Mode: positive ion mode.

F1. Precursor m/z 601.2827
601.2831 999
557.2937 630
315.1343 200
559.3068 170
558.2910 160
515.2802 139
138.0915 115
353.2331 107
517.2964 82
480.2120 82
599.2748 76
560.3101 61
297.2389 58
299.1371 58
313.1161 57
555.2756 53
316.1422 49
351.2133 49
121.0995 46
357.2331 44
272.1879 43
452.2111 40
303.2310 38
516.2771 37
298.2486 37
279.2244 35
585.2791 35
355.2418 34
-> Precursor loses CO2 to 557.2937. Small ions: 138.0915 C8H12NO+. RT 4.7 min.

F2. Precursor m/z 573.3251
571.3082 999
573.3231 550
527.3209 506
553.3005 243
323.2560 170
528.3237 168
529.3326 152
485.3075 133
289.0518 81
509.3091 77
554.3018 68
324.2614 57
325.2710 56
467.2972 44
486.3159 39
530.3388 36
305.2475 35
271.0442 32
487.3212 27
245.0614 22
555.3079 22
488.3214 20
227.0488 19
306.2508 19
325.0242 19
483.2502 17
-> Precursor loses CH2O2 to 527.3209. RT 5.4 min.

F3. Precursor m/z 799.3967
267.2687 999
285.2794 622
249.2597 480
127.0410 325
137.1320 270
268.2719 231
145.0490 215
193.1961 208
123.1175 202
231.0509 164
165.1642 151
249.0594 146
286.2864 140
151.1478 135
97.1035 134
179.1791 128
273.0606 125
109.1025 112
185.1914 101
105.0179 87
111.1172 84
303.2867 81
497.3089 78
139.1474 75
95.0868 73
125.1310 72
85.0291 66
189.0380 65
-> Small ions: 165.1642 C12H21+, 151.1478 C11H19+, 137.1320 C10H17+, 123.1175 C9H15+, 111.1172 C8H15+, 105.0179 C3H5O4+, 85.0291 C4H5O2+. RT 5.2 min.

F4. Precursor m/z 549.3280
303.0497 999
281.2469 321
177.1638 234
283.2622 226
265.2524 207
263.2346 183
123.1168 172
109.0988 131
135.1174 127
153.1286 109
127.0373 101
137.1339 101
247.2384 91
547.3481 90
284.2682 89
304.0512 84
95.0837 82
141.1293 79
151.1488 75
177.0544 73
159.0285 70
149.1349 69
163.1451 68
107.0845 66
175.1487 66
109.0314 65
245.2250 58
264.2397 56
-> Ion formula probably C27H49O11+. This ion alone may not settle the call. RT 4.7 min.

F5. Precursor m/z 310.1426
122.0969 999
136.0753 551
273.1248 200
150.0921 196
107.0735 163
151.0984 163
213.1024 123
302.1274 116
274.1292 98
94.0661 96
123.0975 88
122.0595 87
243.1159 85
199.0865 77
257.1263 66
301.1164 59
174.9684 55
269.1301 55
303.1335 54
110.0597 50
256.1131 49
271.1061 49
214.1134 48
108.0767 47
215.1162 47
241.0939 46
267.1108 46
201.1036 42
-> Small ions: 150.0921 C9H12NO+, 122.0969 C8H12N+. RT 4.9 min.

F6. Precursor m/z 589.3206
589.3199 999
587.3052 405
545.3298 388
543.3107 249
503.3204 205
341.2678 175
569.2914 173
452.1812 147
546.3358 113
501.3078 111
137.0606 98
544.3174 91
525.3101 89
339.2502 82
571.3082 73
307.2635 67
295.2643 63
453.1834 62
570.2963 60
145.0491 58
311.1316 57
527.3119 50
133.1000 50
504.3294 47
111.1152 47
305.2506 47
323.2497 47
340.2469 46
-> Ion formula probably C27H50NaO12+. This ion alone may not settle the call. RT 4.7 min.

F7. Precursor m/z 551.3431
265.2529 999 C18H33O+
267.2682 535 C18H35O+
303.0503 404
123.1171 391 C9H15+
249.2583 326 C18H33+
137.1325 308 C10H17+
127.0383 273 C6H7O3+
109.1011 264 C8H13+
283.2647 254
97.1013 214 C7H13+
145.0496 165 C6H9O4+
95.0860 143 C7H11+
111.1178 142 C8H15+
151.1494 135
266.2571 128
179.1800 126 C13H23+
193.1951 124 C14H25+
165.1635 121 C12H21+
285.2782 119 C18H37O2+
247.2423 109 C18H31+
105.0186 96 C3H5O4+
83.0860 86 C6H11+
209.1898 80 C14H25O+
231.0539 77
139.1475 72 C10H19+
138.1375 70
153.1328 66
268.2690 66
-> Ion formula probably C27H51O11+. Confidence 0.54. RT 5.4 min.

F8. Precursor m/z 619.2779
122.0969 999 C8H12N+
573.2718 562 C32H37N4O6+ (loss of CH2O2)
540.0071 420
452.1840 256
574.2770 201
477.9899 184
313.1189 179 C17H17N2O4+
434.1715 176 C24H24N3O5+
150.0919 147 C9H12NO+
558.0179 143
601.2693 126
123.0998 105
455.9878 79
453.1861 79
393.9695 73
475.9956 72
555.2614 71 C32H35N4O5+ (loss of CH2O2 + H2O)
303.1364 70
415.9716 63
176.1081 56 C11H14NO+
435.1760 54
450.1690 47
398.1709 45 C21H24N3O5+
602.2668 45
413.9789 44
424.1907 42 C28H26NO3+
541.0106 41
107.0738 40
-> Ion formula probably C33H39N4O8+. Confidence 0.53. RT 4.9 min.

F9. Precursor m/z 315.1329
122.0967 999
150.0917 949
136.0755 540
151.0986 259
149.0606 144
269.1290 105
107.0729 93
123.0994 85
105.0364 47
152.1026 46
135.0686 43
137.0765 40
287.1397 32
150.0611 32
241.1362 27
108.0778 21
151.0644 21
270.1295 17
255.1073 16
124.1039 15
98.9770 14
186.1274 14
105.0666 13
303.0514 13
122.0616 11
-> Formula candidates: C17H19N2O4+ (65% of fragment height). Top candidate: [M+H]+ of C17H18N2O4. Under C17H19N2O4+: main product ions: 269.1290 C16H17N2O2+, 150.0917 C9H12NO+, 149.0606 C9H9O2+, 136.0755 C8H10NO+, 122.0967 C8H12N+. RT 4.8 min.

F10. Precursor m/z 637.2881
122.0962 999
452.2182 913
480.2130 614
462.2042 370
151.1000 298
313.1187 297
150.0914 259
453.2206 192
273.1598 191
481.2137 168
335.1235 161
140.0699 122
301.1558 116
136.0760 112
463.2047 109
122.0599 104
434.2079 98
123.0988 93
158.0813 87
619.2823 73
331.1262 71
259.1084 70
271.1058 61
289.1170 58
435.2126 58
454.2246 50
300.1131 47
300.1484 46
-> Small ions: 158.0813 C7H12NO3+, 150.0914 C9H12NO+, 136.0760 C8H10NO+, 122.0962 C8H12N+, 122.0599 C7H8NO+. RT 4.6 min.

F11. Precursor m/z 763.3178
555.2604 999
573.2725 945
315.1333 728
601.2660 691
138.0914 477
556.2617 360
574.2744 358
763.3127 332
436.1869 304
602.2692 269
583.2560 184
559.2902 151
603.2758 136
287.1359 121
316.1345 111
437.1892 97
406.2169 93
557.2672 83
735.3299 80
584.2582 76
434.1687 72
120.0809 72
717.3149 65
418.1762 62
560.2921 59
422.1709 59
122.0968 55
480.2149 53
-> Precursor loses C6H10O5 to 601.2660, C6H12O6 to 583.2560. Small ions: 138.0914 C8H12NO+, 122.0968 C8H12N+, 120.0809 C8H10N+. RT 4.8 min.

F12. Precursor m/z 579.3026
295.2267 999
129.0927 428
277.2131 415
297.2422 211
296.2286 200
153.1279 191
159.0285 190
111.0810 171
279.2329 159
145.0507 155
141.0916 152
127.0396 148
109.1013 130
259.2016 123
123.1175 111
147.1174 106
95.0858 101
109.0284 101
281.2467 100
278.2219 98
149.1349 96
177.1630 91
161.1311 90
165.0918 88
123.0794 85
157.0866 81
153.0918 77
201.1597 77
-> Small ions: 165.0918 C10H13O2+, 157.0866 C8H13O3+, 153.1279 C10H17O+, 153.0918 C9H13O2+, 147.1174 C11H15+, 141.0916 C8H13O2+, 127.0396 C6H7O3+, 123.1175 C9H15+, 111.0810 C7H11O+, 109.1013 C8H13+, 109.0284 C6H5O2+, 95.0858 C7H11+. RT 4.7 min.

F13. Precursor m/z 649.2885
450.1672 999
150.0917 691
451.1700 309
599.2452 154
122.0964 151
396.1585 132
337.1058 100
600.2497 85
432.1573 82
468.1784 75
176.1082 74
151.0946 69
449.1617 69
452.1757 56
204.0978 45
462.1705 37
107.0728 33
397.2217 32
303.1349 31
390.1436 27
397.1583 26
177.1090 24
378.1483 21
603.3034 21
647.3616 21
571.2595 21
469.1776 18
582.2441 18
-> Small ions: 150.0917 C9H12NO+, 122.0964 C8H12N+. RT 5.1 min.

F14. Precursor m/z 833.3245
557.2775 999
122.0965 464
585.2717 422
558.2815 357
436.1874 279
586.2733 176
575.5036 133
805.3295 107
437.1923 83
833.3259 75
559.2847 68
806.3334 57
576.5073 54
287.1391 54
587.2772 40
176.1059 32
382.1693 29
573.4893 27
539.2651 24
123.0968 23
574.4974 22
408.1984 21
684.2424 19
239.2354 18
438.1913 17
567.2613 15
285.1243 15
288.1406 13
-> Precursor loses CO to 805.3295. Small ions: 122.0965 C8H12N+. RT 5.5 min.

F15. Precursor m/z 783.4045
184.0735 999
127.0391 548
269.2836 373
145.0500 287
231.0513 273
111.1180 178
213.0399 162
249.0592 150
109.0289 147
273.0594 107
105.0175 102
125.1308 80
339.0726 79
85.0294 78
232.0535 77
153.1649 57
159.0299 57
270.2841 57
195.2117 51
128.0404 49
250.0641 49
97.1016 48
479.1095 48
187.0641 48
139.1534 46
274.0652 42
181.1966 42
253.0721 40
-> Small ions: 127.0391 C6H7O3+, 109.0289 C6H5O2+. RT 5.8 min.

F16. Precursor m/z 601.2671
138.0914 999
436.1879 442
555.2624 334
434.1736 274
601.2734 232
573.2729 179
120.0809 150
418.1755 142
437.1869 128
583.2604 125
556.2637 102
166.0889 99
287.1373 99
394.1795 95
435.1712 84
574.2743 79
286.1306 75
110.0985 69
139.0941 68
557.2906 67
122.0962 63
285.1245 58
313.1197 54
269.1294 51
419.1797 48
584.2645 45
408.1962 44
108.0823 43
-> Precursor loses CO to 573.2729, CH2O2 to 555.2624. Small ions: 138.0914 C8H12NO+, 122.0962 C8H12N+, 120.0809 C8H10N+. RT 5.2 min.

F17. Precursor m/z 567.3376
247.2425 999 C18H31+
265.2533 838 C18H33O+
137.1329 616 C10H17+
109.1012 579 C8H13+
123.1176 500 C9H15+
283.2637 437 C18H35O2+
191.1796 397 C14H23+
281.2494 306
127.0384 302 C6H7O3+
95.0866 299 C7H11+
163.1485 264 C12H19+
248.2455 264
177.1644 264 C13H21+
121.1030 241
135.1174 240 C10H15+
151.1481 222 C11H19+
111.1179 215 C8H15+
149.1324 194 C11H17+
127.1110 180 C8H15O+
266.2555 176
263.2362 173 C18H31O+
165.1652 170
139.1126 146 C9H15O+
284.2653 133
81.0702 124 C6H9+
113.0958 121 C7H13O+
145.0506 121 C6H9O4+
97.1011 112 C7H13+
-> Ion formula probably C27H51O12+. Confidence 0.78. RT 4.9 min.

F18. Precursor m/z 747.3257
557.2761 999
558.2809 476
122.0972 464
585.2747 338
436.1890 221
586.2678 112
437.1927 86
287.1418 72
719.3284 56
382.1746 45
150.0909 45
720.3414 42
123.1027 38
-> Precursor loses C6H10O5 to 585.2747. Small ions: 122.0972 C8H12N+. Formula candidates: C42H48N2NaO9+ (93% of fragment height). RT 5.4 min.

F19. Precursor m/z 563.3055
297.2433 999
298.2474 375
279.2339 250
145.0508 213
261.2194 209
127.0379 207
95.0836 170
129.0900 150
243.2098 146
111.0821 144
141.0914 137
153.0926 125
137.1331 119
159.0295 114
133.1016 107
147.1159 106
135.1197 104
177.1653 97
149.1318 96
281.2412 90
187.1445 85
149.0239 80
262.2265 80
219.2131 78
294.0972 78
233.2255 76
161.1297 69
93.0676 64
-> Small ions: 145.0508 C7H5N4+, 141.0914 C8H13O2+, 137.1331 C10H17+, 133.1016 C10H13+. RT 5.2 min.

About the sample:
Source given for the study: food metagenome
Acquired on: maXis
Preparation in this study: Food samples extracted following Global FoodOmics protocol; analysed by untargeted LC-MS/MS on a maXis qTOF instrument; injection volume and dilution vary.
Study design: A large collection of diverse food and beverage samples analysed by untargeted LC-MS/MS under the Global FoodOmics protocol. The data are used to build a food chemical inventory and molecular family trees (Qemistree). There is no experimental intervention.
Material: Garden nasturtium leaf
Method: dilution 1x
Project: GFOP - subsets - Qemistree
